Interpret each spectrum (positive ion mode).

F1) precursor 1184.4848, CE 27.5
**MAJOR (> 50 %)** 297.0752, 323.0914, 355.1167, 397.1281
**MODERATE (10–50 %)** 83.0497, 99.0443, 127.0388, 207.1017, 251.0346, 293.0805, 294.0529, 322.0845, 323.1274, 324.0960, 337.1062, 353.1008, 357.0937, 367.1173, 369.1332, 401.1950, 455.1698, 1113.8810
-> Fragments with one fitting formula: 127.0388 C6H7O3+, 99.0443 C5H7O2+, 83.0497 C5H7O+.

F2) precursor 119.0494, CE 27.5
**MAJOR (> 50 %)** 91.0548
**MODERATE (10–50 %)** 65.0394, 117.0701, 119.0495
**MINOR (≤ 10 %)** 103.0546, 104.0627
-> Composition C8H7O+; not identified further. (p = 1.00).
Peaks:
- m/z 119.0495 C8H7O+ (precursor)
- m/z 91.0548 C7H7+ (CO lost)
- m/z 65.0394 C5H5+ (C3H2O lost)
Possible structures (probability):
- Phenylacetic acid, O=C(O)Cc1ccccc1 as [M+H-H2O]+ 30%
- 4-ethenylidenecyclohexa-2,5-dien-1-one, C=C=C1C=CC(=O)C=C1 as [M+H]+ 4%
- not listed 66%

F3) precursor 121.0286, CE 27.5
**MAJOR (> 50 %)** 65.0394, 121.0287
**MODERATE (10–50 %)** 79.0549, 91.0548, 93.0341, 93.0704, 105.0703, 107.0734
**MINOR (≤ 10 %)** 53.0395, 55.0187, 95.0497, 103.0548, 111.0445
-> [M+H-H2O]+ of C7H6O3, probably Salicylic acid, O=C(O)c1ccccc1O.

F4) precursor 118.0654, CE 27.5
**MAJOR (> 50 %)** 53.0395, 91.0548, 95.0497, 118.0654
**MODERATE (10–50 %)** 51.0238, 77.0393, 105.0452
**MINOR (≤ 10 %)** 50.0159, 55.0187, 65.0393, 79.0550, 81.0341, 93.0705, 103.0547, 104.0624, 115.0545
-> Tentative composition C8H8N+. (p = 0.64).
Peaks:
- m/z 91.0548 C7H7+ (HCN lost)
- m/z 79.0550 C6H7+ (C2HN lost)
- m/z 77.0393 C6H5+ (C2H3N lost)
- m/z 65.0393 C5H5+ (C3H3N lost)
- m/z 53.0395 C4H5+ (C4H3N lost)
- m/z 51.0238 C4H3+ (C4H5N lost)

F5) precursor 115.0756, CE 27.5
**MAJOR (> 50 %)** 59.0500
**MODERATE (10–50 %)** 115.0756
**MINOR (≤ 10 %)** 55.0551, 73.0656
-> Ion C6H11O2+, likely [M+H]+ of C6H10O2; structure open. (p = 0.83).
Peaks:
- m/z 115.0756 C6H11O2+ (precursor)
- m/z 73.0656 C4H9O+ (C2H2O lost)
- m/z 59.0500 C3H7O+ (C3H4O lost)
- m/z 55.0551 C4H7+ (C2H4O2 lost)

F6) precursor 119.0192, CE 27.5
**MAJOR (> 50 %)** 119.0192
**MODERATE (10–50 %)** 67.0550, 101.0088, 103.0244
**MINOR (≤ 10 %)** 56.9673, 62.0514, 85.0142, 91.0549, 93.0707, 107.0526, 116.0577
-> Probably not a sample metabolite as such: magnesium adduct ion, MgC2H7O4+. (p = 0.60).

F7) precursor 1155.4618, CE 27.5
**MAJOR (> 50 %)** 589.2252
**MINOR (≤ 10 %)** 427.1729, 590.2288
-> Tentative composition C56H76NaO24+. Some main peaks are unassigned, so the spectrum may be mixed.

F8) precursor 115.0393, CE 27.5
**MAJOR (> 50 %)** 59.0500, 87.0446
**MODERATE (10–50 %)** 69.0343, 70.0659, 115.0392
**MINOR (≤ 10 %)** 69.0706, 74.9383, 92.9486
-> Losses from the precursor: CO to 87.0446, CH2O2 to 69.0343. Fragments with one fitting formula: 87.0446 C4H7O2+.

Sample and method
Species named by the depositors: Schisandra chinensis
Instrument: Q Exactive
Dataset: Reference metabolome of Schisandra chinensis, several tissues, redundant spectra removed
